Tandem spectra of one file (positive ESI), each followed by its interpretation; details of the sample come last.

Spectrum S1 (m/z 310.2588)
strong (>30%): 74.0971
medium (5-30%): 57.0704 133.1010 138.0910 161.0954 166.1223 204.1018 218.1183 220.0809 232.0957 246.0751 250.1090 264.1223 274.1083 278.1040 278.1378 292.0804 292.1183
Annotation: Fragments with one fitting formula: 74.0971 C4H12N+, 57.0704 C4H9+. No confident formula. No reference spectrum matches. Eluted at 182 s.

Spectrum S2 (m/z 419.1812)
strong (>30%): 74.0971 [C4H12N+] 106.0654 [C7H8N+] 225.1036 [C14H13N2O+]
medium (5-30%): 57.0704 [C4H9+] 69.0340 [C4H5O+] 71.0859 [C5H11+] 81.0337 [C5H5O+] 85.0287 [C4H5O2+] 85.1013 [C6H13+] 97.0289 [C5H5O2+] 109.0283 [C6H5O2+] 127.0388 [C6H7O3+] 132.0440 [C8H6NO+] 145.0491 [C6H9O4+] 149.0228 [C8H5O3+] 243.1117 [C11H17NO5+•] 355.1185 [C20H19O6+ (CH8N2O lost)] 369.1431
Annotation: Ion C21H27N2O7+, likely [M+H]+ of C21H26N2O7; structure open. Class: Benzene and substituted derivatives. (p = 0.76). Eluted at 197 s.

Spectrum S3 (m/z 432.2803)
strong (>30%): 89.0602 [C4H9O2+ (piece *CCOCCO)] 133.0860 [C6H13O3+ (piece *CCOCCOCCO)]
medium (5-30%): 74.0970 87.0446 [C4H7O2+] 177.1121 [C8H17O4+ (piece *CCOCCOCCOCCO)]
Annotation: [M+NH4]+ of C18H38O10, probably Nonaethylene glycol, OCCOCCOCCOCCOCCOCCOCCOCCOCCO. Class: Organooxygen compounds. (p = 0.87). Eluted at 186 s.
Ranked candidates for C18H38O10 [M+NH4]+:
Nonaethylene glycol, OCCOCCOCCOCCOCCOCCOCCOCCOCCO: 87%
not listed: 13%

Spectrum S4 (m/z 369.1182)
strong (>30%): 74.0970 97.0288 [C5H5O2+] 106.0654
medium (5-30%): 69.0341 [C4H5O+] 81.0338 [C5H5O+] 83.0497 [C5H7O+] 99.0445 [C5H7O2+] 159.0802 [C11H11O+] 161.0962 [C11H13O+] 187.1118 [C13H15O+] 189.0910 [C12H13O2+] 201.0909 [C13H13O2+] 217.0861 [C13H13O3+] 218.2223 218.2500 231.1019 [C14H15O3+] 259.0966 [C15H15O4+] 305.1045
Annotation: Best ion formula, uncertain: C17H21O9+. (p = 0.74). Eluted at 197 s.

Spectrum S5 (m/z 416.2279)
strong (>30%): 74.0971 [C4H12N+]
medium (5-30%): 57.0706 [C4H9+] 217.9050
weak (<5%): 123.0806 175.0738 185.0953 217.8783 275.0920 303.3201 307.1160 317.1006 317.1393 335.1107 335.1506 353.1237 363.1050 381.1165
Annotation: Best ion formula, uncertain: C20H34NO8+. This ion alone may not settle the call. (p = 0.76). Eluted at 209 s.

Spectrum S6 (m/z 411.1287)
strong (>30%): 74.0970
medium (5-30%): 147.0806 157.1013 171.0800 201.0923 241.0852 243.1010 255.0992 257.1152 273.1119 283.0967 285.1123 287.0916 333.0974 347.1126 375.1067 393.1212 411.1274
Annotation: Best ion formula, uncertain: C19H23O10+. Eluted at 192 s.

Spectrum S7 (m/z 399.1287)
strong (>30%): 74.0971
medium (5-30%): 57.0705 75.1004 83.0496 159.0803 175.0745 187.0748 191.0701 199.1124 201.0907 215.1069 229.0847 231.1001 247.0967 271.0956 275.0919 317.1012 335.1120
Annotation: Ion C18H23O10+, likely [M+H]+ of C18H22O10; structure open. Much of the strong signal is not assigned to this ion. Eluted at 200 s.

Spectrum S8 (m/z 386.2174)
strong (>30%): 74.0971
medium (5-30%): 57.0705 [C4H9+] 217.9031
weak (<5%): 107.0861 133.1014 159.0806 175.0760 193.0857 215.1047 221.1175 259.0948 277.1075 287.1281 303.3248 305.1010 305.1382 323.1111 369.1169
Annotation: Best ion formula, uncertain: C19H32NO7+. A better scan would help confirm this. (p = 0.72). Eluted at 203 s.

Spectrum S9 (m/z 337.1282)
strong (>30%): 74.0972 134.0965 157.1009 [C12H13+] 159.0803 [C11H11O+] 171.0798 173.0955 175.0752 [C11H11O2+] 185.0962 [C13H13O+] 189.0907 [C12H13O2+] 203.0701 [C12H11O3+] 203.1064 [C13H15O2+] 213.0910 [C14H13O2+] 217.0864 [C13H13O3+] 245.1177 [C15H17O3+ (C2H4O4 lost)] 255.1021 [C16H15O3+ (CH6O4 lost)] 273.1153 291.1278 319.1252
Annotation: Ion C17H21O7+, likely [M+H]+ of C17H20O7; structure open. (p = 0.79). Eluted at 187 s.

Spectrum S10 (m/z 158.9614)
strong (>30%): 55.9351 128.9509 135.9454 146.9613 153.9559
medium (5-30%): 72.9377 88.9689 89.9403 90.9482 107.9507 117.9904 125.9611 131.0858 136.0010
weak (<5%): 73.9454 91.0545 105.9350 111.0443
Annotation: Likely inorganic or metal-containing ion. (p = 0.80). Eluted at 187 s.

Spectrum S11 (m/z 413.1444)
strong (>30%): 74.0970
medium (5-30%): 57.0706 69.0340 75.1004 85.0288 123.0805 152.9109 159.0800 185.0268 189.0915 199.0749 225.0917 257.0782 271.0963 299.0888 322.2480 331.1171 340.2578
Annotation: The ion is C19H25O10+. A better scan would help confirm this. Much of the strong signal is not assigned to this ion. Eluted at 198 s.

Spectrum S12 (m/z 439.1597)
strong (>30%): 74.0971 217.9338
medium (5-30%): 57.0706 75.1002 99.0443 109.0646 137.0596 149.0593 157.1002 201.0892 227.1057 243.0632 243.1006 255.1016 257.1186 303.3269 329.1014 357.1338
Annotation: Best ion formula, uncertain: C21H27O10+. A better scan would help confirm this. Much of the strong signal is not assigned to this ion. Eluted at 203 s.

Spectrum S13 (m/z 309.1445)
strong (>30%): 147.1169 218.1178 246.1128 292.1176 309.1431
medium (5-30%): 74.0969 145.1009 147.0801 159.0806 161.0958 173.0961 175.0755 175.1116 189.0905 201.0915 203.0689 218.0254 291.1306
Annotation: Precursor loses NH3 to 292.1176. Fragments with one fitting formula: 159.0806 C11H11O+, 147.1169 C11H15+, 74.0969 C4H12N+. No confident formula. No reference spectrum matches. Eluted at 189 s.

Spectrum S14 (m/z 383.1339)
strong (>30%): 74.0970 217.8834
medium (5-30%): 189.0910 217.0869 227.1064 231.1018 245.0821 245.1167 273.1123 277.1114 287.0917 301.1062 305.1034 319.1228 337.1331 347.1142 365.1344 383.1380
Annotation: Ion C18H23O9+, likely [M+H]+ of C18H22O9; structure open. Much of the strong signal is not assigned to this ion. Eluted at 182 s.

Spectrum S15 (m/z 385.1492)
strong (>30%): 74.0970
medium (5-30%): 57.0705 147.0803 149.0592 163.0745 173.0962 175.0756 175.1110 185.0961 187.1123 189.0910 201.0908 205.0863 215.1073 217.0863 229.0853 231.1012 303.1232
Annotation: Ion C18H25O9+, likely [M+H]+ of C18H24O9; structure open. Much of the strong signal is not assigned to this ion. Eluted at 188 s.

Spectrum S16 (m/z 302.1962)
strong (>30%): 74.0971 [C4H12N+]
medium (5-30%): 57.0705 [C4H9+] 138.1273 [C9H16N+] 163.0748 219.1822 224.0926
weak (<5%): 56.9580 59.9471 136.1003 168.0661 195.1131
Annotation: The ion is C15H28NO5+. A better scan would help confirm this. (p = 0.91). Eluted at 181 s.

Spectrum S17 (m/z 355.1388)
strong (>30%): 74.0971
medium (5-30%): 75.1005 135.0803 [C9H11O+] 145.1011 [C11H13+] 157.1009 [C12H13+] 159.0806 [C11H11O+] 163.0755 [C10H11O2+] 173.0961 [C12H13O+] 175.0752 [C11H11O2+] 177.0914 [C11H13O2+] 185.0969 [C13H13O+] 203.0700 [C12H11O3+] 227.1061 231.1018 [C14H15O3+] 245.1174 [C15H17O3+] 273.1119 277.1075 [C15H17O5+ (C2H6O3 lost)] 291.1228 [C16H19O5+ (CH2O2 + H2O lost)]
Annotation: Ion C17H23O8+, likely [M+H]+ of C17H22O8; structure open. (p = 0.93). Eluted at 204 s.

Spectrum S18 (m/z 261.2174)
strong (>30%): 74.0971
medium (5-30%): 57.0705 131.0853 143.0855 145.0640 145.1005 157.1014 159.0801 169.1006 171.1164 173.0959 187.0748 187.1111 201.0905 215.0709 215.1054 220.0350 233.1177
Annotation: Fragments with one fitting formula: 74.0971 C4H12N+, 57.0705 C4H9+. No confident formula. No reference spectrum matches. Eluted at 202 s.

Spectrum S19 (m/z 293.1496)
strong (>30%): 293.1491 [C15H21N2O4+ (precursor)]
medium (5-30%): 122.0601 [C7H8NO+] 124.0758 [C7H10NO+] 131.0854 [C10H11+] 136.0755 [C8H10NO+] 145.1016 [C11H13+] 159.0804 [C11H11O+] 159.1168 [C12H15+] 173.0956 187.0754 [C12H11O2+] 187.1118 [C13H15O+] 201.0910 [C13H13O2+ (C2H8N2O2 lost)] 218.1586 247.0987 247.1410 248.1284 [C14H18NO3+ (CH3NO lost)] 263.1389 [C14H19N2O3+ (CH2O lost)] 275.1384
Annotation: Best ion formula, uncertain: C15H21N2O4+. A better scan would help confirm this. (p = 0.82). Eluted at 194 s.

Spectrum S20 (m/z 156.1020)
strong (>30%): 128.1072 [C7H14NO+ (CO lost)] 156.1020 [C8H14NO2+ (precursor)]
medium (5-30%): 58.0658 [C3H8N+ (C5H6O2 lost)]
weak (<5%): 57.0705 67.0546 [C5H7+ (C3H7NO2 lost)] 68.0581 69.0341 [C4H5O+ (C4H9NO lost)] 81.0340 82.0375 85.1018 [C6H13+ (C2HNO2 lost)] 86.0606 [C4H8NO+ (C4H6O lost)] 96.0529 100.1123 110.0966 [C7H12N+ (CH2O2 lost)] 110.1046 111.0807 [C7H11O+ (CH3NO lost)] 124.0476
Annotation: Ion C8H14NO2+, likely [M+H]+ of C8H13NO2; structure open. (p = 0.88). Eluted at 201 s.
Ranked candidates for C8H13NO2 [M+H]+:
3,3,4,4-tetramethylpyrrolidine-2,5-dione, CC1(C)C(=O)NC(=O)C1(C)C: 12%
3-methyl-4-propan-2-ylpyrrolidine-2,5-dione, CC(C)C1C(=O)NC(=O)C1C: 3%
not listed: 85%

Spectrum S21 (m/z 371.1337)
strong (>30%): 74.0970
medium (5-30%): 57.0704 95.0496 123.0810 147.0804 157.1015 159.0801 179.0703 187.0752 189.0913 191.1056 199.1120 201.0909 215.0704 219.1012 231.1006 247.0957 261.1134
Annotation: Best ion formula, uncertain: C17H23O9+. Eluted at 189 s.

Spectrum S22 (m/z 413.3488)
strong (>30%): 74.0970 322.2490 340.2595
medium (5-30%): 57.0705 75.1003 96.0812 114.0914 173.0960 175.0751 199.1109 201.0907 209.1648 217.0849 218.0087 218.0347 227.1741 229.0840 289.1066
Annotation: Fragments with one fitting formula: 114.0914 C6H12NO+, 96.0812 C6H10N+, 74.0970 C4H12N+. No confident formula. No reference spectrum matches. Eluted at 184 s.

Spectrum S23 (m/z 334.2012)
strong (>30%): 334.2012 [C19H28NO4+ (precursor)]
medium (5-30%): 74.0971 [C4H12N+] 122.0602 [C7H8NO+] 124.1123 [C8H14N+] 316.1909 [C19H26NO3+ (H2O lost)]
weak (<5%): 94.0654 [C6H8N+] 107.0859 119.0856 218.0596 244.2064 [C17H26N+ (C2H2O4 lost)] 270.1136 270.1850 288.0903 288.1241 288.1949 290.2105 303.3466 316.1208
Annotation: Ion C19H28NO4+, likely [M+H]+ of C19H27NO4; structure open. (p = 0.75). Eluted at 185 s.

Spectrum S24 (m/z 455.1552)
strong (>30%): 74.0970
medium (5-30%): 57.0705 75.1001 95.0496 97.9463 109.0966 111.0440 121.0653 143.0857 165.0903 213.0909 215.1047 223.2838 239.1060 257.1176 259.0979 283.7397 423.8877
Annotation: Fragments with one fitting formula: 143.0857 C11H11+, 121.0653 C8H9O+, 111.0440 C6H7O2+, 95.0496 C6H7O+, 74.0970 C4H12N+, 57.0705 C4H9+. No confident formula. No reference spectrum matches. Eluted at 194 s.

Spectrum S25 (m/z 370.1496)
strong (>30%): 74.0971 [C4H12N+]
medium (5-30%): 57.0705 [C4H9+] 217.8396 289.1060 335.1110
weak (<5%): 89.0601 191.1066 205.0857 217.1218 222.0757 243.1002 261.1115 292.1181 303.3269 310.1276 317.0998 335.1510 353.1228
Annotation: Best ion formula, uncertain: C17H24NO8+. (p = 0.81). Eluted at 211 s.

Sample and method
Source given for the study: environmental samples
Acquired on: Q Exactive
Preparation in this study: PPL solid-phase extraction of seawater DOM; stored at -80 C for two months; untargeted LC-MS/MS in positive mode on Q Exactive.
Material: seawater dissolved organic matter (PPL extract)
Method: LC-MS/MS positive mode, Q Exactive
Setting: CTD cast seawater
Data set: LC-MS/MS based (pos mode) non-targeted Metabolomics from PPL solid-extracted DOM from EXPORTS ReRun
Keywords: dom, EXPORTS, Marine Metabolomics
Repository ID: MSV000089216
